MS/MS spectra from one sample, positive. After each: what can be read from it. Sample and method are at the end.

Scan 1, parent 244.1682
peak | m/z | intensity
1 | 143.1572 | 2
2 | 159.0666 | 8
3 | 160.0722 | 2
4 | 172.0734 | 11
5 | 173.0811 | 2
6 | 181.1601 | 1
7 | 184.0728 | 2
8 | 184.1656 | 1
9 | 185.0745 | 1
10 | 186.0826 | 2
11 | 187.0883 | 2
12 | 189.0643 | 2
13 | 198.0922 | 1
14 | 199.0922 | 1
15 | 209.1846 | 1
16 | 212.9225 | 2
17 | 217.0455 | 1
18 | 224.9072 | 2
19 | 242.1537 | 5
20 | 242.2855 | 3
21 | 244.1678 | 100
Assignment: Ion formula C16H22NO+; adduct and structure open. This scan alone may not settle the call. RT 4.6 min.

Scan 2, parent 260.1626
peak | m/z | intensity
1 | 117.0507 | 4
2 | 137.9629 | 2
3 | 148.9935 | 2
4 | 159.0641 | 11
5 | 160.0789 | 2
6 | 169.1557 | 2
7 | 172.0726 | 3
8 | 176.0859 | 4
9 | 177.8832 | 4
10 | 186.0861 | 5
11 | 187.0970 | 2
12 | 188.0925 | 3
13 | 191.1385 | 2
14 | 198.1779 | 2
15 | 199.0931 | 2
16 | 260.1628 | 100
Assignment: Ion formula probably C16H22NO2+. This scan alone may not settle the call. RT 4.7 min.

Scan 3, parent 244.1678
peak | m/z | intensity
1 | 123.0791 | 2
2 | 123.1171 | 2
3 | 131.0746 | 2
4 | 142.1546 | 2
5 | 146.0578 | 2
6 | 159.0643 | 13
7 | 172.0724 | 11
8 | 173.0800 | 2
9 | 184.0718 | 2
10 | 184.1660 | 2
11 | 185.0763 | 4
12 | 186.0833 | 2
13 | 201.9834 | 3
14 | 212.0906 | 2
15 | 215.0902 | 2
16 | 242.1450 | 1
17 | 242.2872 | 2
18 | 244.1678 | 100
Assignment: Ion formula C16H22NO+; adduct and structure open. This scan alone may not settle the call. RT 4.6 min.

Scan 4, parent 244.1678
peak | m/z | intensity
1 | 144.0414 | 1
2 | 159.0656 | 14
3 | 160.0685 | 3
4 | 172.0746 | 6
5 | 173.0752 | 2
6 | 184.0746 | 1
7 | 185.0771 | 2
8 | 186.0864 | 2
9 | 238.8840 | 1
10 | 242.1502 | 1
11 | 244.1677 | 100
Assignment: Ion formula C16H22NO+; adduct and structure open. This scan alone may not settle the call. RT 4.6 min.

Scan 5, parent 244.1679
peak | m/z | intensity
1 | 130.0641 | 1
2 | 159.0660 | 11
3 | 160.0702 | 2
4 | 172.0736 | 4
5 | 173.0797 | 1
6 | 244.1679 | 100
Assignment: Ion formula probably C16H22NO+. This scan alone may not settle the call. RT 4.7 min.

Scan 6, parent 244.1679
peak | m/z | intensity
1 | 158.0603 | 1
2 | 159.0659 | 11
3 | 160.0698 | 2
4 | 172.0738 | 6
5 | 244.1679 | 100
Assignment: Ion formula probably C16H22NO+. This scan alone may not settle the call. RT 4.6 min.

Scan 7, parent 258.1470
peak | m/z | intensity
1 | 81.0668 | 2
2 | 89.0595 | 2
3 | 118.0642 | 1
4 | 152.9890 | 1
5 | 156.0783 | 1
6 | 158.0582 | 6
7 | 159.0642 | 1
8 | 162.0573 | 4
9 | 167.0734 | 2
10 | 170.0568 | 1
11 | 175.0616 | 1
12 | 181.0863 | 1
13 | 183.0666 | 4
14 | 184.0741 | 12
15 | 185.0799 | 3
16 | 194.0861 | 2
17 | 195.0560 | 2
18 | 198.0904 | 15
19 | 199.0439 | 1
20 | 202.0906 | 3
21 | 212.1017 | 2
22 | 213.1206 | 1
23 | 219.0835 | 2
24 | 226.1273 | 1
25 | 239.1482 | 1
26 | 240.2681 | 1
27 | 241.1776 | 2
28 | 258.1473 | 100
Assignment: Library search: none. Formula: undetermined. Low-mass fragments fit 118.0642 C8H8N+, 89.0595 C4H9O2+. RT 4.6 min.

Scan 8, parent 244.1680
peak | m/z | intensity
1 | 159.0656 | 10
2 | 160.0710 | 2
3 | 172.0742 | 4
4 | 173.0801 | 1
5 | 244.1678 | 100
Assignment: Ion formula probably C16H22NO+. This scan alone may not settle the call. RT 4.7 min.

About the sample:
Organism: Homo sapiens
Acquired on: maXis
Study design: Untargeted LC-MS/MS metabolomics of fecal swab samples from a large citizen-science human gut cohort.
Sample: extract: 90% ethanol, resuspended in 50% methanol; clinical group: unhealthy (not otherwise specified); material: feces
Dataset: AmericanGut3K dataset
